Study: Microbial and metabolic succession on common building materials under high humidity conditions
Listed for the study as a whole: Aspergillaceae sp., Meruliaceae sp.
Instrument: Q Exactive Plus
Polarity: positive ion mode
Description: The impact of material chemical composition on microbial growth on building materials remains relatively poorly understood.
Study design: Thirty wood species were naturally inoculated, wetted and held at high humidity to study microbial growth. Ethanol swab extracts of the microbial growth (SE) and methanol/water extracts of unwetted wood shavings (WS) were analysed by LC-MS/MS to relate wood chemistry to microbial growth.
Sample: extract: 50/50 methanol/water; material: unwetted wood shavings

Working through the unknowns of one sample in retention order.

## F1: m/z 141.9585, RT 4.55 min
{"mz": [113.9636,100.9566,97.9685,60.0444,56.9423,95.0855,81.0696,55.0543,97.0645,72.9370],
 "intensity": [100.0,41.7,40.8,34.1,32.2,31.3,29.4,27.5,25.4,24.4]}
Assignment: Likely iron adduct ion: FeC3H4NO2+. Estimated probability 0.97.

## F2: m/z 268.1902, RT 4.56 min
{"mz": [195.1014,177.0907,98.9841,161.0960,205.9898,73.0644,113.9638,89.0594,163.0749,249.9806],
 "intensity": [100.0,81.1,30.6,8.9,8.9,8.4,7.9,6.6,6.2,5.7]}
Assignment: The ion is C15H26NO3+. Much of the strong signal is not assigned to this ion.

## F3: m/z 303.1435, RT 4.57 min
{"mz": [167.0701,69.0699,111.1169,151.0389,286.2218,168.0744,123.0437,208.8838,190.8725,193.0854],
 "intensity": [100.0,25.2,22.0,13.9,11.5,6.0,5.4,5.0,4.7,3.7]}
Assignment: Ranked ion formulas (unconfirmed): C14H23O7+ (score 0.65, explains 62%). The first would be C14H22O7 as [M+H]+. Under C14H23O7+: fragments: 167.0701 C9H11O3+, 151.0389 C8H7O3+, 123.0437 C7H7O2+, 111.1169 C8H15+, 69.0699 C5H9+. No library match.

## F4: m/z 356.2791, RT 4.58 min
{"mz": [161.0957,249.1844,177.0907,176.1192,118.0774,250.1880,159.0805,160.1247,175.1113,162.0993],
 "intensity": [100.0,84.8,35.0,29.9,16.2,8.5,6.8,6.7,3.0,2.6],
 "annotation": ["C11H13O+","","C11H13O2+","C12H16O+•","C9H10+•","","C11H11O+","","",""]}
Assignment: [M+NH4]+ of C20H34O4; best candidate, uncertain: 1,4-bis(2-tert-butylperoxypropan-2-yl)benzene, CC(C)(C)OOC(C)(C)c1ccc(C(C)(C)OOC(C)(C)C)cc1. Estimated probability 0.57.
Candidates for C20H34O4 [M+NH4]+, with the chance of each: 1,4-bis(2-tert-butylperoxypropan-2-yl)benzene, CC(C)(C)OOC(C)(C)c1ccc(C(C)(C)OOC(C)(C)C)cc1: 57%; other: 43%

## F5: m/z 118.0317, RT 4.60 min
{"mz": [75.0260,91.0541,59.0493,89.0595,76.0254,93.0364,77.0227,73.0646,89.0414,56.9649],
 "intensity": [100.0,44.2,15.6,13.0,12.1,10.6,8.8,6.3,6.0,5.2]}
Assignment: Likely aluminium adduct ion: AlC2H7N2O2+. Estimated probability 0.63.

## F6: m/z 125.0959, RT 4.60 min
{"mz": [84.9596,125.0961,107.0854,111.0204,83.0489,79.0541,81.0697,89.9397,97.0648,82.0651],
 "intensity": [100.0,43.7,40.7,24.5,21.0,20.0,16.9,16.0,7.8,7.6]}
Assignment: The ion is C8H13O+.

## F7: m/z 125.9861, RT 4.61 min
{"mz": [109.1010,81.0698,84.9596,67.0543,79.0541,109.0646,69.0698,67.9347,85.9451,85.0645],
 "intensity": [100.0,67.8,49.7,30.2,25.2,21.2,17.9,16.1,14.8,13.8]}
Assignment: Formula: undetermined. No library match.

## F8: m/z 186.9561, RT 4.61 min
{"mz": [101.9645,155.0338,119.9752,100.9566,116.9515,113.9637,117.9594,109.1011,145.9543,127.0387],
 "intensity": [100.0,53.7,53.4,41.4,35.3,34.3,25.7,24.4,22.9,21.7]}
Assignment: Likely inorganic or metal-containing ion. Estimated probability 0.80.

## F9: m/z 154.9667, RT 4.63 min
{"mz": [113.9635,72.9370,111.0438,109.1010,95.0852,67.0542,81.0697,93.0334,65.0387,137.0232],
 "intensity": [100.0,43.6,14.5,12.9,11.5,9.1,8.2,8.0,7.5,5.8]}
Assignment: Likely inorganic or metal-containing ion. Estimated probability 0.80.

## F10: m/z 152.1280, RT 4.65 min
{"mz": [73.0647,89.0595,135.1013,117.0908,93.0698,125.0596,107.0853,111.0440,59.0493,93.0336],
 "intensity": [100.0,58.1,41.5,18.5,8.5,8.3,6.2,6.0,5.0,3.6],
 "annotation": ["C4H9O+ loss of C2H9NO2","C4H9O2+ loss of C2H9NO","C6H15O3+ loss of NH3","C6H13O2+ loss of H2O + NH3","","","","","C3H7O+ loss of C3H11NO2",""]}
Assignment: [M+NH4]+ of C6H14O3; best candidate, uncertain: 2-(2-Ethoxyethoxy)ethanol, CCOCCOCCO. Likely class: Organooxygen compounds. Estimated probability 0.54.
Candidates for C6H14O3 [M+NH4]+, with the chance of each: 2-(2-Ethoxyethoxy)ethanol, CCOCCOCCO: 54%; other: 46%

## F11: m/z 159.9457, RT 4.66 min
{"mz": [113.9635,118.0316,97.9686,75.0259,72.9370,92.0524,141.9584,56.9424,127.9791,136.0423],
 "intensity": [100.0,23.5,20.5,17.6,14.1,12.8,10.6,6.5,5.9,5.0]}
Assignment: Likely inorganic or metal-containing ion. Estimated probability 0.80.

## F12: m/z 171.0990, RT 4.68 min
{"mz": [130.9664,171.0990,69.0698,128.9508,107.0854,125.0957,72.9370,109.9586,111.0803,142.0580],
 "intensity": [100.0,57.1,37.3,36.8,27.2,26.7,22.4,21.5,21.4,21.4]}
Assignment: The ion is C7H16NaO3+. This ion alone may not settle the call. Much of the strong signal is not assigned to this ion.

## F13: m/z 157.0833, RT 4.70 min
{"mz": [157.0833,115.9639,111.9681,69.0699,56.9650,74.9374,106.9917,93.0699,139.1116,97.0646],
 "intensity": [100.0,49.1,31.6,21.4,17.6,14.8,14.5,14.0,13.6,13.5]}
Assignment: Tentative composition C6H14NaO3+. A better scan would help confirm this.

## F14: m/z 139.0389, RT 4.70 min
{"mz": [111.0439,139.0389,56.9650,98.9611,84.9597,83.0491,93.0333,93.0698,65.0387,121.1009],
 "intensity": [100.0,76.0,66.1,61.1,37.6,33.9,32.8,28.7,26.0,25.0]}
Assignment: The ion is C7H7O3+.

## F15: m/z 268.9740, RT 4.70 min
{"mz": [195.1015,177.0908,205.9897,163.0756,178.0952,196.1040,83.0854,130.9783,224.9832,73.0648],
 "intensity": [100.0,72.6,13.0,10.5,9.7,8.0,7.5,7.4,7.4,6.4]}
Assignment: Formula: undetermined. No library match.

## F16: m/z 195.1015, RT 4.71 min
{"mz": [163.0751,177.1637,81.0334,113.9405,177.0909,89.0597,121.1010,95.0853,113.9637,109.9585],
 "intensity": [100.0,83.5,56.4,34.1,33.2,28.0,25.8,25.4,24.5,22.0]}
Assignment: C11H15O3+; most likely C11H14O3 as [M+H]+. No structure assigned.

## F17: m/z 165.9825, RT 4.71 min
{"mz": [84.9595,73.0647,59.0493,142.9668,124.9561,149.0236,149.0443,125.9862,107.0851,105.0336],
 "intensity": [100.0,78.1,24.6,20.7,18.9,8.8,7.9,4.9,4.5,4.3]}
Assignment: Likely inorganic or metal-containing ion. Estimated probability 0.80.

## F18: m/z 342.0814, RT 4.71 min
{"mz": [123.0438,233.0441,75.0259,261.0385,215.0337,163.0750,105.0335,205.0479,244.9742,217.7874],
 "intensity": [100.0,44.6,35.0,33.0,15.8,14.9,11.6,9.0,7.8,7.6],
 "annotation": ["C7H7O2+","C12H9O5+","","C13H9O6+ loss of CH7NO3","C12H7O4+","C10H11O2+","C7H5O+","","",""]}
Assignment: Tentative composition C14H16NO9+. Estimated probability 0.58.

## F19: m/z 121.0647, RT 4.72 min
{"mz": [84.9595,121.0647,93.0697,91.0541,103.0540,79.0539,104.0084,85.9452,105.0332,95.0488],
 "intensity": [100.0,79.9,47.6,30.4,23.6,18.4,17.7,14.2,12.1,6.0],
 "annotation": ["","C8H9O+ precursor","C7H9+ loss of CO","C7H7+ loss of CH2O","C8H7+ loss of H2O","C6H7+ loss of C2H2O","","","C7H5O+ loss of CH4","C6H7O+ loss of C2H2"]}
Assignment: The ion is C8H9O+. A better scan would help confirm this. Estimated probability 0.98.

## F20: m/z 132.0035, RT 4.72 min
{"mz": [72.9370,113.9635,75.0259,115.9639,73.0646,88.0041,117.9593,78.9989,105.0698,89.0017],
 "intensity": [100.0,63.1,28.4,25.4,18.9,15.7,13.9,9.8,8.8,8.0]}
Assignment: Formula: undetermined. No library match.

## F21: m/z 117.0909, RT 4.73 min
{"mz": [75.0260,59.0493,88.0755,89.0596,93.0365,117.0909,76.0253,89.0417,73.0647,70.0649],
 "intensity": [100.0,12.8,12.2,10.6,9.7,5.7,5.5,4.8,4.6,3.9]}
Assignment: The ion is C6H13O2+. A better scan would help confirm this. Much of the strong signal is not assigned to this ion.

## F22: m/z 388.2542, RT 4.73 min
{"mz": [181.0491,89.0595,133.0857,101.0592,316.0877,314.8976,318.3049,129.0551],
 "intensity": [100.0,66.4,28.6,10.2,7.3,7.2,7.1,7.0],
 "annotation": ["C9H9O4+","C4H9O2+ (piece *CCOCCO)","C6H13O3+ (piece *CCOCCOCCO)","C5H9O2+","","","","C6H9O3+"]}
Assignment: Likely Octaethylene glycol, OCCOCCOCCOCCOCCOCCOCCOCCO (C16H34O9, [M+NH4]+). Estimated probability 0.82.
Candidates for C16H34O9 [M+NH4]+, with the chance of each: Octaethylene glycol, OCCOCCOCCOCCOCCOCCOCCOCCO: 82%; other: 18%

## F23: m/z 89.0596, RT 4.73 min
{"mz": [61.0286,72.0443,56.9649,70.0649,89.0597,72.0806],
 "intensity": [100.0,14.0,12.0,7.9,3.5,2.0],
 "annotation": ["C2H5O2+ loss of C2H4","","","","C4H9O2+ precursor",""]}
Assignment: Likely Ethyl acetate, CCOC(C)=O (C4H8O2, [M+H]+). Estimated probability 0.72.
Candidates for C4H8O2 [M+H]+, with the chance of each: Ethyl acetate, CCOC(C)=O: 72%; other: 28%

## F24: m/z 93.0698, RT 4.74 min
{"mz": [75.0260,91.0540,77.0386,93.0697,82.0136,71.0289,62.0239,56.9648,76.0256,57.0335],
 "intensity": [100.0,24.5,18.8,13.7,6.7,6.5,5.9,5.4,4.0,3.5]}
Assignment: The ion is C7H9+. Much of the strong signal is not assigned to this ion.

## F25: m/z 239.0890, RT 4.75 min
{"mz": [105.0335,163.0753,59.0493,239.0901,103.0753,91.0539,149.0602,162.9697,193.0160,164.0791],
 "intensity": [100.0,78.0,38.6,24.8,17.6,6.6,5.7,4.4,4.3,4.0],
 "annotation": ["C7H5O+","C10H11O2+ loss of H5NaO3","C3H7O+","C10H16NaO5+ precursor","C5H11O2+","C7H7+","C9H9O2+ loss of CH7NaO3","","",""]}
Assignment: [M+Na]+ of C10H16O5; best candidate, uncertain: Lactone G (AA-DEG), O=C1CCCCC(=O)OCCOCCO1. This ion alone may not settle the call. Estimated probability 0.58.

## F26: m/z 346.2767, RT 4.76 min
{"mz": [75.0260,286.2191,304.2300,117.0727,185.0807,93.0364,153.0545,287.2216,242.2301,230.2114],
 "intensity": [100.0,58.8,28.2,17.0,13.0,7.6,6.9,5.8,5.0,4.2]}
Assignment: Precursor loses C3H6 to 304.2300. Ranked ion formulas (unconfirmed): C19H40NO2S+ (score 0.21, explains 60%). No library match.

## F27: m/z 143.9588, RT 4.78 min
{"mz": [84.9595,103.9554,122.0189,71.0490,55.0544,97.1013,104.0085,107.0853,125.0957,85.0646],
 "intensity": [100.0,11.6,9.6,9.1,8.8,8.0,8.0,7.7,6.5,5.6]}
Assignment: Formula: undetermined. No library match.

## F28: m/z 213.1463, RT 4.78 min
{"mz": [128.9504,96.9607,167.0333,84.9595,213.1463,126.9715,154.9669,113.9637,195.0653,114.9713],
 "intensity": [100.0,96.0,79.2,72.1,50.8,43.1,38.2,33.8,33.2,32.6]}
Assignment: Tentative composition C10H22NaO3+. This ion alone may not settle the call. Much of the strong signal is not assigned to this ion.

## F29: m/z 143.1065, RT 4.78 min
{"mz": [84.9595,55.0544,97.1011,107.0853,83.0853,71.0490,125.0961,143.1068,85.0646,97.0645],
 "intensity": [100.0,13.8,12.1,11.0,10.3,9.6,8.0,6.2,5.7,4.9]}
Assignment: C8H15O2+; most likely C8H14O2 as [M+H]+. No structure assigned. Much of the strong signal is not assigned to this ion.

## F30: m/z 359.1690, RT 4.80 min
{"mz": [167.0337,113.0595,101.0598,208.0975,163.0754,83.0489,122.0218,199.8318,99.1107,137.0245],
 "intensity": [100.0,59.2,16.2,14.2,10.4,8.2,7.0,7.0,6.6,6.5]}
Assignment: By mass alone: 113.0595 C6H9O2+, 101.0598 C5H9O2+, 83.0489 C5H7O+. Formula: undetermined. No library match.

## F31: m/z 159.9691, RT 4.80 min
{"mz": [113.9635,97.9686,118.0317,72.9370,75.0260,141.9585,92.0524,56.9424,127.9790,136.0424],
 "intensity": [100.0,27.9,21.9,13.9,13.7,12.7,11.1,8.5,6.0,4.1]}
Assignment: Likely inorganic or metal-containing ion. Estimated probability 0.80.

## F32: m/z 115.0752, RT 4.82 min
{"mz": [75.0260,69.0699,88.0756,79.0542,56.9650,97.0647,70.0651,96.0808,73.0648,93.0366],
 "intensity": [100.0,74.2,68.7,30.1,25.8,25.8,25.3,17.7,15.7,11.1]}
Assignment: Precursor loses H2O to 97.0647, 2 H2O to 79.0542, C2H2O to 73.0648, CH2O2 to 69.0699. By mass alone: 97.0647 C6H9O+, 73.0648 C4H9O+, 70.0651 C4H8N+, 69.0699 C5H9+. Formula: undetermined. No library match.

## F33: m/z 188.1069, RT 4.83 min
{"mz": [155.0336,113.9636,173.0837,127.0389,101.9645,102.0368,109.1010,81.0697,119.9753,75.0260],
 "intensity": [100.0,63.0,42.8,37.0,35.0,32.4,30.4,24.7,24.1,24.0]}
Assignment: By mass alone: 109.1010 C8H13+, 81.0697 C6H9+. Formula: undetermined. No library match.

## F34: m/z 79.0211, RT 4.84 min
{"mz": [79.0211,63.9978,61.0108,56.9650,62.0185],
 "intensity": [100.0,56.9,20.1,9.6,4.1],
 "annotation": ["C2H7OS+ precursor","","C2H5S+ loss of H2O","",""]}
Assignment: Likely Dimethyl sulfoxide, C[S+](C)[O-] (C2H6OS, [M+H]+). Estimated probability 0.90.
Candidates for C2H6OS [M+H]+, with the chance of each: Dimethyl sulfoxide, C[S+](C)[O-]: 90%; other: 10%
